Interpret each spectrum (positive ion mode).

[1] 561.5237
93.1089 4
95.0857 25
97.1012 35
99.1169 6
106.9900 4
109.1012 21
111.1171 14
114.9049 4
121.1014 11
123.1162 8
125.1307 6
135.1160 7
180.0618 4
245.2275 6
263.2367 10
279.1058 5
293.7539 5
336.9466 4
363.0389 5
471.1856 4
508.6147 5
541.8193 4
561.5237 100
Fragments with one fitting formula: 109.1012 C8H13+, 97.1012 C7H13+, 95.0857 C7H11+. Tentative formulas, best first: C37H69O3+ (49% of fragment height). The first would be C37H68O3 as [M+H]+. RT = 71.5 min

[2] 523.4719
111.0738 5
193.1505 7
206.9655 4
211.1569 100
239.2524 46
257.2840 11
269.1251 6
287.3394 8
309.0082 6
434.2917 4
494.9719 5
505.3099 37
The ion is C33H63O4+. A better scan would help confirm this. RT = 71.0 min

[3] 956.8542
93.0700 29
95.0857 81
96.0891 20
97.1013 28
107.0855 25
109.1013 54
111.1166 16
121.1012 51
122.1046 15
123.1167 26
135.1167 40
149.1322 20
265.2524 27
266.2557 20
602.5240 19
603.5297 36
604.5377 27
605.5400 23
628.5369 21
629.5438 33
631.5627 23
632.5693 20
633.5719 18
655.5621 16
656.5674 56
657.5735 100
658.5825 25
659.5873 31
Tentative composition C61H112NO6+. What was isolated is the M+2 isotope of that ion. RT = 71.0 min

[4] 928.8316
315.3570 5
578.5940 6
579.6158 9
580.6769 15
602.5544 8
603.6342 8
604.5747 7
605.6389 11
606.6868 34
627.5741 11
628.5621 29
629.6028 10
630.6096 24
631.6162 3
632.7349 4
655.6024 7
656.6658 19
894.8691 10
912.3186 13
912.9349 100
Tentative composition C59H110NO6+. RT = 71.2 min

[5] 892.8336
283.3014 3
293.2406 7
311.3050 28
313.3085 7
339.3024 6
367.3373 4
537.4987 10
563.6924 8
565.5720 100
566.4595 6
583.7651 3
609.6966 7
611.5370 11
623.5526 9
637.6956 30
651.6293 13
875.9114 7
Tentative composition C56H110NO6+. RT = 71.6 min

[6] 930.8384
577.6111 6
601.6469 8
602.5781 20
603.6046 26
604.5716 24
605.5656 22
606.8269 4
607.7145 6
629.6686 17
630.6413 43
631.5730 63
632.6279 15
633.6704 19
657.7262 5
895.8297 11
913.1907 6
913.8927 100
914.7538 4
Tentative composition C59H110NO6+. What was isolated is the M+2 isotope of that ion. RT = 71.0 min

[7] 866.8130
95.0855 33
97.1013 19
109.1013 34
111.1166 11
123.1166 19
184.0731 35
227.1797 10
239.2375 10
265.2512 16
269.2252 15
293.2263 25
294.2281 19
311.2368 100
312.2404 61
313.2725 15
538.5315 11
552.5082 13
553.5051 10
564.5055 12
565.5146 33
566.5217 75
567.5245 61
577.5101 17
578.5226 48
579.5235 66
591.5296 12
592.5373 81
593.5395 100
Fragments with one fitting formula: 123.1166 C9H15+, 109.1013 C8H13+, 95.0855 C7H11+. RT = 71.0 min

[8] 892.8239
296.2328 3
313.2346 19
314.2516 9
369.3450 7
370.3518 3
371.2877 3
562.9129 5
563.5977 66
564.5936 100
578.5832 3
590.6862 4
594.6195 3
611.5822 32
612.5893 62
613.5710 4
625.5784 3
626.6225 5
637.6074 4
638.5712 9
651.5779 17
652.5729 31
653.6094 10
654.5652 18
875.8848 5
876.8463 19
Tentative composition C56H108NO6+. What was isolated is the M+2 isotope of that ion. RT = 71.2 min

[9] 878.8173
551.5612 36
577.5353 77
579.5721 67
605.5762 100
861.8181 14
The ion is C55H108NO6+. A better scan would help confirm this. RT = 71.3 min

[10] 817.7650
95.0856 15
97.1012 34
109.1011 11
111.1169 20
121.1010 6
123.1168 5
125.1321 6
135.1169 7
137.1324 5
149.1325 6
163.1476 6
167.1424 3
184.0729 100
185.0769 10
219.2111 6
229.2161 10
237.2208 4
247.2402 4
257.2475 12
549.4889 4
Fragments with one fitting formula: 111.1169 C8H15+, 97.1012 C7H13+, 95.0856 C7H11+. RT = 71.2 min

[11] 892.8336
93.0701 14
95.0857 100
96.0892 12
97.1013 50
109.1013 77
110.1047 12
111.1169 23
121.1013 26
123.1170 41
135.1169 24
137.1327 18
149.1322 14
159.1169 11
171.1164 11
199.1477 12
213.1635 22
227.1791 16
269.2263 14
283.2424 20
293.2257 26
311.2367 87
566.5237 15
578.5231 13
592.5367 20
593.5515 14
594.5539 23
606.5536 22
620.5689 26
Likely formula C56H106O6 ([M+NH4]+, ion C56H110NO6+). Likely class: Glycerolipids. RT = 71.6 min

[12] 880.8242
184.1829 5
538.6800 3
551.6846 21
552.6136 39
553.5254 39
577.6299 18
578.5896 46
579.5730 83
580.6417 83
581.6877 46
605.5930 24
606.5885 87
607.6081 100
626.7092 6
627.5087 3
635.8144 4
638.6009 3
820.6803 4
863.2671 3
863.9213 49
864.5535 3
Tentative composition C55H108NO6+. What was isolated is the M+2 isotope of that ion. RT = 71.3 min

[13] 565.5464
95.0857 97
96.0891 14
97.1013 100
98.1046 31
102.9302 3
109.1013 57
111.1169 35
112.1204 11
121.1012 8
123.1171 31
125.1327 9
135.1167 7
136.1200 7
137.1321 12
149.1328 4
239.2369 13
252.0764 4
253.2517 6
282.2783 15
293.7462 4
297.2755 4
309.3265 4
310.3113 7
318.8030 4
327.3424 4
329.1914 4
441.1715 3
Fragments with one fitting formula: 109.1013 C8H13+, 97.1013 C7H13+, 95.0857 C7H11+. Tentative formulas, best first: C39H69N2+ (62% of fragment height). RT = 71.2 min

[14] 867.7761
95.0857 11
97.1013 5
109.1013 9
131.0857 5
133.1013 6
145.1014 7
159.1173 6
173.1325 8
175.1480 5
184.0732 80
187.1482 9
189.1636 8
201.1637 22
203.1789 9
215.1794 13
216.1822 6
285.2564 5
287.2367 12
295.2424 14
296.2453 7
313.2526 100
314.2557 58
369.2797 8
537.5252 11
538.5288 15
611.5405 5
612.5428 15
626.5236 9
Fragments with one fitting formula: 173.1325 C13H17+, 109.1013 C8H13+, 95.0857 C7H11+. RT = 71.2 min

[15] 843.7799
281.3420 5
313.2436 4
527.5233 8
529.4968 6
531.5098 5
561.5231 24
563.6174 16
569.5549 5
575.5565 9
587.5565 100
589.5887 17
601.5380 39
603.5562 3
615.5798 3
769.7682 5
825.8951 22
Tentative composition C55H103O5+. A better scan would help confirm this. RT = 71.4 min

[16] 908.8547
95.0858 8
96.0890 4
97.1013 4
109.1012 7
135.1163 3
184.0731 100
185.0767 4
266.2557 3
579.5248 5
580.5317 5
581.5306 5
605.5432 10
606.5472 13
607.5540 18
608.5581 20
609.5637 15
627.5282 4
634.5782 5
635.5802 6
Fragments with one fitting formula: 109.1012 C8H13+, 95.0858 C7H11+. RT = 71.5 min

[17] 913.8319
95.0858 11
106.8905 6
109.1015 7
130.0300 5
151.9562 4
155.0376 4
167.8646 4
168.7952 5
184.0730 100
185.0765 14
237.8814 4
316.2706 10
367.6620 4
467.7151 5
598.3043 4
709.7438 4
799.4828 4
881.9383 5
Fragments with one fitting formula: 109.1015 C8H13+, 95.0858 C7H11+. RT = 71.2 min

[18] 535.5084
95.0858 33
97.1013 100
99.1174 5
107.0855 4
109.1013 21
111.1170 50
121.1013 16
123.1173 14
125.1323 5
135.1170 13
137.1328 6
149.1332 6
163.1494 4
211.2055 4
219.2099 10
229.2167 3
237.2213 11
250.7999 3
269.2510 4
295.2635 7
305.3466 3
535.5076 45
Tentative composition C35H67O3+. RT = 71.2 min

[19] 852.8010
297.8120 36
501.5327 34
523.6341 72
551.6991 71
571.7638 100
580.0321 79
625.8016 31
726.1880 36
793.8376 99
Tentative composition C53H106NO6+. RT = 71.6 min

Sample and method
Organism: Homo sapiens
Acquired on: LTQ Orbitrap Velos
Preparation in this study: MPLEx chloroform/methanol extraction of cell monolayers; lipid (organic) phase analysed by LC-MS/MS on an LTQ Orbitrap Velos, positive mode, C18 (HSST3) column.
This injection: method: lipidomics LC-MS/MS, positive mode, C18 column, LTQ Orbitrap Velos; strain: Calu-3; treatment: mock infection; material: cultured lung cells, lipid extract; time: 36 h; extract: MPLEx chloroform/methanol, organic phase (lipids)
Data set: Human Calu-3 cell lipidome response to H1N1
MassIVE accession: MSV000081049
